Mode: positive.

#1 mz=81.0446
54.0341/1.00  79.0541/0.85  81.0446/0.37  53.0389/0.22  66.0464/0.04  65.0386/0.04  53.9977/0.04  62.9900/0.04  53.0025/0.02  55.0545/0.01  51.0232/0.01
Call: Tentative composition C4H5N2+. This spectrum alone may not be enough to confirm it. It comes off at 0.2 min.

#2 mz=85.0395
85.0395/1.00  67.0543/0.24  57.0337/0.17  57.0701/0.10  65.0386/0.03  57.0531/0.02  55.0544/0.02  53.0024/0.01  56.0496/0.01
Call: Fragments with one fitting formula: 57.0337 C3H5O+. Formula: undetermined. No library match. It comes off at 0.1 min.

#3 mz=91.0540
91.0541/1.00 [precursor]  65.0387/0.23 [C5H5+ (C2H2 lost)]  64.0183/0.03  61.0286/0.01  74.0473/0.01
Call: Tentative composition C7H7+. A better scan would help confirm this. It comes off at 0.0 min.

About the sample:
Acquired on: Q Exactive
Run type: blank
Method: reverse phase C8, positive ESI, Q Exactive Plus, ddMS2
Study: Mice GIMap Large-Intestine Positive
